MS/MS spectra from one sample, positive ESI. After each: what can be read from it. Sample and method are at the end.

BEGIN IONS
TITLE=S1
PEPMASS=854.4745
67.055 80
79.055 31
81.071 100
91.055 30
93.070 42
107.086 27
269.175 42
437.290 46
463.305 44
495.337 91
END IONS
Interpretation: Likely formula C40H68O18 ([M+NH4]+, ion C40H72NO18+). (p = 0.77). CE 27.5.
Peak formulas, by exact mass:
- m/z 67.055 C5H7+
- m/z 79.055 C6H7+
- m/z 81.071 C6H9+
- m/z 91.055 C7H7+
- m/z 93.070 C7H9+
- m/z 107.086 C8H11+
- m/z 269.175 C15H25O4+
- m/z 437.290 C25H41O6+
- m/z 463.305 C27H43O6+

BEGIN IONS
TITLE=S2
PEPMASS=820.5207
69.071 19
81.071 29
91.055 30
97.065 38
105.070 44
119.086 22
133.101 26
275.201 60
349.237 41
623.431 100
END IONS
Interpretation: Likely formula C45H70O12 ([M+NH4]+, ion C45H74NO12+). (p = 0.87). CE 27.5.
Peak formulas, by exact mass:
- m/z 69.071 C5H9+
- m/z 81.071 C6H9+
- m/z 91.055 C7H7+
- m/z 97.065 C6H9O+
- m/z 105.070 C8H9+
- m/z 119.086 C9H11+
- m/z 133.101 C10H13+
- m/z 275.201 C18H27O2+
- m/z 349.237 C21H33O4+
- m/z 623.431 C39H59O6+
Structure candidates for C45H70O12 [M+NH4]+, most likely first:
- arabidopside B, CCC=CCC1C(=O)C=CC1CCCCCCCC(=O)OCC(COC1OC(CO)C(O)C(O)C1O)OC(=O)CCCCCCCC1C=CC(=O)C1CC=CCC (0.49)
- other (0.51)

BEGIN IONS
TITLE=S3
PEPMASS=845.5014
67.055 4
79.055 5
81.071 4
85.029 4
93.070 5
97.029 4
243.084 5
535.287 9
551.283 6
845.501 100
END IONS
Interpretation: Small ions: 97.029 C5H5O2+, 93.070 C7H9+, 85.029 C4H5O2+. CE 27.5.

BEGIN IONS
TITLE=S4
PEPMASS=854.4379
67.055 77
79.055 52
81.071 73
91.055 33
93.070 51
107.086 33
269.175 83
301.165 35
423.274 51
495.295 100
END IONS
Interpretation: Small ions: 107.086 C8H11+, 93.070 C7H9+, 91.055 C7H7+. CE 27.5.

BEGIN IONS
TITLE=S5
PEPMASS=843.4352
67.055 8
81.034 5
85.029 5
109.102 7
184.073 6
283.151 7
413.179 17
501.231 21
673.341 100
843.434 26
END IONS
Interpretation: Likely formula C40H68O17 ([M+Na]+, ion C40H68NaO17+). (p = 0.77). CE 27.5.
Peak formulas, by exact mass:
- m/z 67.055 C5H7+
- m/z 81.034 C5H5O+
- m/z 85.029 C4H5O2+
- m/z 109.102 C8H13+
- m/z 283.151 C13H24NaO5+
- m/z 413.179 C18H30NaO9+
- m/z 501.231 C22H38NaO11+
- m/z 843.434 precursor

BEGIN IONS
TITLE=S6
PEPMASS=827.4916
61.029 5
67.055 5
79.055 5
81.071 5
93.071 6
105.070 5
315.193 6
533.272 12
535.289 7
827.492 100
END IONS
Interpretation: Small ions: 105.070 C8H9+, 93.071 C7H9+. CE 27.5.

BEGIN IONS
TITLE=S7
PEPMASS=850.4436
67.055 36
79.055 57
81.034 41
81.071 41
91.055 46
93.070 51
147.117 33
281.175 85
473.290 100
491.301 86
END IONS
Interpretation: Likely formula C40H64O18 ([M+NH4]+, ion C40H68NO18+). (p = 0.85). CE 27.5.
Peak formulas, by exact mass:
- m/z 67.055 C5H7+
- m/z 79.055 C6H7+
- m/z 81.034 C5H5O+
- m/z 81.071 C6H9+
- m/z 91.055 C7H7+
- m/z 93.070 C7H9+
- m/z 147.117 C11H15+
- m/z 281.175 C16H25O4+
- m/z 473.290 C28H41O6+
- m/z 491.301 C28H43O7+

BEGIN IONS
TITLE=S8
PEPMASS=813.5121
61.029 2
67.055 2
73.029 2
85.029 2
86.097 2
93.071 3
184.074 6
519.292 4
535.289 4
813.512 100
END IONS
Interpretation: Unassigned. CE 27.5.

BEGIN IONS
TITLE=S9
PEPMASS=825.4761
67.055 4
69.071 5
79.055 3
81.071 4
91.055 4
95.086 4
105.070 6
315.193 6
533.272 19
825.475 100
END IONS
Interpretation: Small ions: 105.070 C8H9+, 95.086 C7H11+, 91.055 C7H7+. CE 27.5.

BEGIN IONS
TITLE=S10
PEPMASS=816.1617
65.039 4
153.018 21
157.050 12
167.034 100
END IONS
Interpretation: Tentative composition C36H34NO21+. (p = 0.70). CE 27.5.
Peak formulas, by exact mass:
- m/z 153.018 C7H5O4+
- m/z 157.050 C7H9O4+
- m/z 167.034 C8H7O4+

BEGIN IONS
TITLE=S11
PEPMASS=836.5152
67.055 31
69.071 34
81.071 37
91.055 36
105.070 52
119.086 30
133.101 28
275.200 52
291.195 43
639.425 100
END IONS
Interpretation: Likely formula C45H70O13 ([M+NH4]+, ion C45H74NO13+). (p = 0.87). CE 27.5.
Peak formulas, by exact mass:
- m/z 67.055 C5H7+
- m/z 69.071 C5H9+
- m/z 81.071 C6H9+
- m/z 91.055 C7H7+
- m/z 105.070 C8H9+
- m/z 119.086 C9H11+
- m/z 133.101 C10H13+
- m/z 275.200 C18H27O2+
- m/z 291.195 C18H27O3+
- m/z 639.425 C39H59O7+

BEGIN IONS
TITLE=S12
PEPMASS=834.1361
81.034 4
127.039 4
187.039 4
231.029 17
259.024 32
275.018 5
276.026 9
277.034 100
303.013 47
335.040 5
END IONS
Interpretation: Likely formula C35H28O23 ([M+NH4]+, ion C35H32NO23+). (p = 0.86). CE 27.5.
Peak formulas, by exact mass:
- m/z 81.034 C5H5O+
- m/z 127.039 C6H7O3+
- m/z 187.039 C11H7O3+
- m/z 231.029 C12H7O5+
- m/z 259.024 C13H7O6+
- m/z 275.018 C13H7O7+
- m/z 277.034 C13H9O7+
- m/z 335.040 C15H11O9+

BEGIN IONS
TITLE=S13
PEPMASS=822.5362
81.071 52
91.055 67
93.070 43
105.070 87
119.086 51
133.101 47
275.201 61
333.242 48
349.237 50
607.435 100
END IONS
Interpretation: Small ions: 133.101 C10H13+, 119.086 C9H11+, 105.070 C8H9+, 93.070 C7H9+, 91.055 C7H7+. CE 27.5.

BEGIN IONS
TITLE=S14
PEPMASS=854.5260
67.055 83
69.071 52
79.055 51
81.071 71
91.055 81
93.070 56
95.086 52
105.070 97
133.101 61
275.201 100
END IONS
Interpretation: Small ions: 133.101 C10H13+, 105.070 C8H9+, 95.086 C7H11+, 93.070 C7H9+, 91.055 C7H7+. CE 27.5.

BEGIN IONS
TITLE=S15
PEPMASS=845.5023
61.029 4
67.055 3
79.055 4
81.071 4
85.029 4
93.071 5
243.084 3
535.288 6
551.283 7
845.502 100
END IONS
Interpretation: Not annotated. CE 27.5.

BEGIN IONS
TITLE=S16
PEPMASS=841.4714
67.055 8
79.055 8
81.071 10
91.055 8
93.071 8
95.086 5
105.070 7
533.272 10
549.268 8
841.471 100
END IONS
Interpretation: Small ions: 105.070 C8H9+, 95.086 C7H11+, 91.055 C7H7+. CE 27.5.

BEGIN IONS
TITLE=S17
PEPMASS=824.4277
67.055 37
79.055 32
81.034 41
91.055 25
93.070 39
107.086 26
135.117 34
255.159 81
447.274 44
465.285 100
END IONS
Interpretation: Likely formula C38H62O18 ([M+NH4]+, ion C38H66NO18+). (p = 0.86). CE 27.5.
Peak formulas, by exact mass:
- m/z 67.055 C5H7+
- m/z 79.055 C6H7+
- m/z 81.034 C5H5O+
- m/z 91.055 C7H7+
- m/z 93.070 C7H9+
- m/z 107.086 C8H11+
- m/z 135.117 C10H15+
- m/z 255.159 C14H23O4+
- m/z 447.274 C26H39O6+
- m/z 465.285 C26H41O7+

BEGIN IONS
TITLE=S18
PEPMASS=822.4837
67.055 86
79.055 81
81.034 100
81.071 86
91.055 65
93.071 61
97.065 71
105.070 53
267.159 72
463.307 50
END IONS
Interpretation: Small ions: 105.070 C8H9+, 97.065 C6H9O+, 93.071 C7H9+, 91.055 C7H7+. CE 27.5.

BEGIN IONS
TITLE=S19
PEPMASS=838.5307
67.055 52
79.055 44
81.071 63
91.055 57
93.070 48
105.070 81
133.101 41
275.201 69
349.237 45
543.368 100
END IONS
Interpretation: Tentative composition C45H76NO13+. (p = 0.51). CE 27.5.
Peak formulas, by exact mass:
- m/z 67.055 C5H7+
- m/z 79.055 C6H7+
- m/z 81.071 C6H9+
- m/z 91.055 C7H7+
- m/z 93.070 C7H9+
- m/z 105.070 C8H9+
- m/z 133.101 C10H13+
- m/z 275.201 C18H27O2+
- m/z 349.237 C21H33O4+
- m/z 543.368 C33H51O6+

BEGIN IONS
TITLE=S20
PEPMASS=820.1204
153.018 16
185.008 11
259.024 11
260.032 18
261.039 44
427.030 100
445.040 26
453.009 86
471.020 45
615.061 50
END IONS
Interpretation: Likely formula C34H26O23 ([M+NH4]+, ion C34H30NO23+). Likely class: Tannins. (p = 0.93). CE 27.5.
Peak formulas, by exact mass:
- m/z 153.018 C7H5O4+
- m/z 185.008 C7H5O6+
- m/z 259.024 C13H7O6+
- m/z 260.032 C13H8O6+•
- m/z 261.039 C13H9O6+
- m/z 427.030 C20H11O11+
- m/z 445.040 C20H13O12+
- m/z 471.020 C21H11O13+
- m/z 615.061 C27H19O17+
Structure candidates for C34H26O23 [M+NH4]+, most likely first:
- Mallotinic acid, O=C(OC1OC2COC(=O)c3cc(O)c(O)c(O)c3-c3c(cc(Oc4c(C(=O)O)cc(O)c(O)c4O)c(O)c3O)C(=O)OC(C2O)C1O)c1cc(O)c(O)c(O)c1 (0.12)
- O=C(OC1OC2COC(=O)c3cc(Oc4c(C(=O)O)cc(O)c(O)c4O)c(O)c(O)c3-c3c(cc(O)c(O)c3O)C(=O)OC2C(O)C1O)c1cc(O)c(O)c(O)c1 (0.05)
- O=C(OC1C(O)OC2COC(=O)c3cc(O)c(O)c(O)c3-c3c(cc(Oc4c(C(=O)O)cc(O)c(O)c4O)c(O)c3O)C(=O)OC2C1O)c1cc(O)c(O)c(O)c1 (0.04)
- other (0.79)

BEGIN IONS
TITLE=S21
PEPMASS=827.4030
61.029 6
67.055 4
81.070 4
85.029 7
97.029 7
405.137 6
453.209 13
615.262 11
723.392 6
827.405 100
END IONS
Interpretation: Tentative composition C39H64NaO17+. (p = 0.61). CE 27.5.
Peak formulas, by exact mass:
- m/z 61.029 C2H5O2+
- m/z 67.055 C5H7+
- m/z 81.070 C6H9+
- m/z 85.029 C4H5O2+
- m/z 97.029 C5H5O2+
- m/z 405.137 C15H26NaO11+
- m/z 453.209 C21H34NaO9+
- m/z 615.262 C27H44NaO14+
- m/z 723.392 C36H60NaO13+
- m/z 827.405 precursor

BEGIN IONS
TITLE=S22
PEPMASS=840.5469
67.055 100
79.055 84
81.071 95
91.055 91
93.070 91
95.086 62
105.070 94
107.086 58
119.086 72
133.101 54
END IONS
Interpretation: Small ions: 133.101 C10H13+, 119.086 C9H11+, 107.086 C8H11+, 105.070 C8H9+, 95.086 C7H11+, 93.070 C7H9+, 91.055 C7H7+. CE 27.5.

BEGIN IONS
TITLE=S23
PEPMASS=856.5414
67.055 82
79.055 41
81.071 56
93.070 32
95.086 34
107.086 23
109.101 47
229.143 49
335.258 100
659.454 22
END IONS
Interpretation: Small ions: 109.101 C8H13+, 107.086 C8H11+, 95.086 C7H11+, 93.070 C7H9+. CE 27.5.

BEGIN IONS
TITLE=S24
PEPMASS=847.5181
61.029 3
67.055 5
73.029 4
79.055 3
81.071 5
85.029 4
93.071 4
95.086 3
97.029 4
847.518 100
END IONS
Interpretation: Unknown. CE 27.5.

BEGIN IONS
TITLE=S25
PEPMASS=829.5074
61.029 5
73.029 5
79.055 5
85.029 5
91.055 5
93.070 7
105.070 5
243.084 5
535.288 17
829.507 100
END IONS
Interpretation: Small ions: 105.070 C8H9+, 93.070 C7H9+, 91.055 C7H7+. CE 27.5.

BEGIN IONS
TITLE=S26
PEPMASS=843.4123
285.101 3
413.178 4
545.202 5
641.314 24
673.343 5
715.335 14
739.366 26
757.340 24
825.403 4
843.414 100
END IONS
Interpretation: Mass differences fit H2O to 825.403. CE 27.5.

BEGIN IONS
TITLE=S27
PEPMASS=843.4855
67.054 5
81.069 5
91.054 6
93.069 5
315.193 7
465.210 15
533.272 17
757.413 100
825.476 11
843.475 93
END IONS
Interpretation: Mass differences fit H2O to 825.476. Small ions: 81.069 C6H9+, 67.054 C5H7+. CE 27.5.

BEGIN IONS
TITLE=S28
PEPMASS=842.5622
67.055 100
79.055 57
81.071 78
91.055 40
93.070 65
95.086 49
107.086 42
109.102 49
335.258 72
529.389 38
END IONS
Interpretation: Small ions: 109.102 C8H13+, 107.086 C8H11+, 95.086 C7H11+, 93.070 C7H9+, 91.055 C7H7+. CE 27.5.

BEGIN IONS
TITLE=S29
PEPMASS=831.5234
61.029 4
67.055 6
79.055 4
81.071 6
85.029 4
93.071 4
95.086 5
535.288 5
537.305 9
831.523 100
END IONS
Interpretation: Unknown. CE 27.5.

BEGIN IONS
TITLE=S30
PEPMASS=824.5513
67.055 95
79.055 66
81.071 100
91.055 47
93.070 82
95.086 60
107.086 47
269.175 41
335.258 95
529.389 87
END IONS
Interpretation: Small ions: 107.086 C8H11+, 95.086 C7H11+, 93.070 C7H9+, 91.055 C7H7+. CE 27.5.

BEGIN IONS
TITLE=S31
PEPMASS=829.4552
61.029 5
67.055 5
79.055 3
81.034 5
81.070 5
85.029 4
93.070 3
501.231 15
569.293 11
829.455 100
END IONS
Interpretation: Small ions: 93.070 C7H9+, 85.029 C4H5O2+, 81.070 C6H9+, 81.034 C5H5O+. CE 27.5.

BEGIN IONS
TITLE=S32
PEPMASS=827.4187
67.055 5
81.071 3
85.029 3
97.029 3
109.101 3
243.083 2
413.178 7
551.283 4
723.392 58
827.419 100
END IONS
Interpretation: Tentative composition C43H64NaO14+. (p = 0.59). CE 27.5.
Peak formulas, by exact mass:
- m/z 67.055 C5H7+
- m/z 81.071 C6H9+
- m/z 85.029 C4H5O2+
- m/z 97.029 C5H5O2+
- m/z 109.101 C8H13+
- m/z 413.178 C18H30NaO9+
- m/z 723.392 C36H60NaO13+
- m/z 827.419 precursor

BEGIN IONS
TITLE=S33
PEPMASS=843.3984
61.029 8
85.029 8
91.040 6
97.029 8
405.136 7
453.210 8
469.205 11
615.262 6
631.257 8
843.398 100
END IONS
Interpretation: Likely formula C39H64O18 ([M+Na]+, ion C39H64NaO18+). (p = 0.81). CE 27.5.
Peak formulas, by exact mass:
- m/z 61.029 C2H5O2+
- m/z 85.029 C4H5O2+
- m/z 91.040 C3H7O3+
- m/z 97.029 C5H5O2+
- m/z 405.136 C15H26NaO11+
- m/z 453.210 C21H34NaO9+
- m/z 469.205 C21H34NaO10+
- m/z 615.262 C27H44NaO14+
- m/z 631.257 C27H44NaO15+
- m/z 843.398 precursor

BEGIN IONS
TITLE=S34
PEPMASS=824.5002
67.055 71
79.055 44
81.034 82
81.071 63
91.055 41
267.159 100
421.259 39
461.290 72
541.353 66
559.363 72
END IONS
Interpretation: Small ions: 91.055 C7H7+. CE 27.5.

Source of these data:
Source given for the study: Bergenia purpurascens
Mass spectrometer: Q Exactive
Project: Reference metabolome of Bergenia purpurascens, several tissues, redundant spectra removed
